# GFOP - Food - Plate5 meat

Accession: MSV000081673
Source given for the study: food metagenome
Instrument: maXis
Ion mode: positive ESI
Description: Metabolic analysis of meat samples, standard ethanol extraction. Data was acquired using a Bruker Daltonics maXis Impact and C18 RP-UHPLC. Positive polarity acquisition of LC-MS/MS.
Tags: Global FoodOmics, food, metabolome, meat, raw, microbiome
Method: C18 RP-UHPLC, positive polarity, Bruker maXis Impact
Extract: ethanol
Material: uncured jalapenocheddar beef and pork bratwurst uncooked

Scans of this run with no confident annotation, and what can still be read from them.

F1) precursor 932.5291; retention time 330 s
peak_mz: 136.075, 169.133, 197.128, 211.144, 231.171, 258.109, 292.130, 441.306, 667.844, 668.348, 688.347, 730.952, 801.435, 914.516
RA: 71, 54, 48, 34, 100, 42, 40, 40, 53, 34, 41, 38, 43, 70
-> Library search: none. No confident formula. Losses from the precursor: H2O to 914.516. By mass alone: 136.075 C8H10NO+. Possible markers: 136.075 (tyrosine immonium).

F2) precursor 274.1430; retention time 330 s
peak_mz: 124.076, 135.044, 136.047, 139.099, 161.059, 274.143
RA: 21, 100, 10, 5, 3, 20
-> Likely Piperamide-C5:1, O=C(C=CCCc1ccc2c(c1)OCO2)N1CCCC1 (C16H19NO3, [M+H]+). Class: Benzodioxoles. Confidence 0.71.
Peak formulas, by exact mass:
124.076 C7H10NO+ from *C=CC(=O)N1CCCC1
135.044 C8H7O2+ methylenedioxybenzyl or methoxybenzoyl
274.143 C16H20NO3+ (precursor)
Possible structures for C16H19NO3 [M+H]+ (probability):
Piperamide-C5:1, O=C(C=CCCc1ccc2c(c1)OCO2)N1CCCC1, p=71%
none of these, p=29%

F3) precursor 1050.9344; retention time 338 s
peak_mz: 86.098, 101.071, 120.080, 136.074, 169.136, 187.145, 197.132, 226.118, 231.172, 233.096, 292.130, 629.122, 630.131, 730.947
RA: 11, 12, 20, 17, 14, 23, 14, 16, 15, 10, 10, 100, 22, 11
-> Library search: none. No confident formula. By mass alone: 120.080 C8H10N+, 101.071 C4H9N2O+. Possible markers: 120.080 (phenylalanine immonium).

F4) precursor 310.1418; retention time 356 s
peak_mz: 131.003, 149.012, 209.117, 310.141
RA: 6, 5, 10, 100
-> Likely Piperanine, O=C(C=CCCc1ccc2c(c1)OCO2)N1CCCCC1 (C17H21NO3, [M+Na]+). Class: Benzodioxoles. Another ion of the same compound would help confirm this. Confidence 0.79.
Peak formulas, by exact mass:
209.117 C12H17O3+ loss of C5H4NNa
310.141 C17H21NNaO3+ (precursor)

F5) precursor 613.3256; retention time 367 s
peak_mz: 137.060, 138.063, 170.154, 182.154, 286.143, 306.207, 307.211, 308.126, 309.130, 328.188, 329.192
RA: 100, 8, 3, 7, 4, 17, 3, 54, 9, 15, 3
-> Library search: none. Ranked ion formulas (unconfirmed): C35H46N2NaO6+ (score 0.14, explains 96%).

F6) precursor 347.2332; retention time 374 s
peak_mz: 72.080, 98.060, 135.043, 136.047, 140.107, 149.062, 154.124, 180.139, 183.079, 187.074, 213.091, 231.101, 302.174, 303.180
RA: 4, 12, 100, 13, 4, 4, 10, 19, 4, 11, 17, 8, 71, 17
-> Likely formula C20H30N2O3 ([M+H]+, ion C20H31N2O3+). Class: Benzodioxoles. Confidence 0.78.
Peak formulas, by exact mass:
98.060 C5H8NO+
135.043 C8H7O2+
140.107 C8H14NO+
180.139 C11H18NO+ loss of C9H13NO2
231.101 C14H15O3+ loss of C6H16N2
302.174 C18H24NO3+ loss of C2H7N

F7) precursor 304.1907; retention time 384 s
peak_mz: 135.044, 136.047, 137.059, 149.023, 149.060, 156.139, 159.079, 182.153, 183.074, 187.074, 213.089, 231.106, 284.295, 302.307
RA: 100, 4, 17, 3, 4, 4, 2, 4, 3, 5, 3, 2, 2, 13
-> Best ion formula, uncertain: C18H26NO3+. Confidence 0.66.
Peak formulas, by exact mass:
135.044 C8H7O2+ loss of C10H19NO
137.059 C8H9O2+ loss of C10H17NO
149.060 C9H9O2+ loss of C9H17NO
187.074 C12H11O2+ loss of C6H15NO

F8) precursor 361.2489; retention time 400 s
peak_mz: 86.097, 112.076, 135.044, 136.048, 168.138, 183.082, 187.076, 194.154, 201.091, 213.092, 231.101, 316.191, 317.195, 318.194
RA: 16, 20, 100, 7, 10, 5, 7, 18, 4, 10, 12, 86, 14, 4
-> Likely formula C21H32N2O3 ([M+H]+, ion C21H33N2O3+). Class: Benzodioxoles. Confidence 0.75.
Peak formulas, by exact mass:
86.097 C5H12N+
112.076 C6H10NO+
135.044 C8H7O2+
168.138 C10H18NO+ loss of C11H15NO2
187.076 C12H11O2+ loss of C9H22N2O
194.154 C12H20NO+ loss of C9H13NO2
231.101 C14H15O3+ loss of C7H18N2
316.191 C19H26NO3+ loss of C2H7N
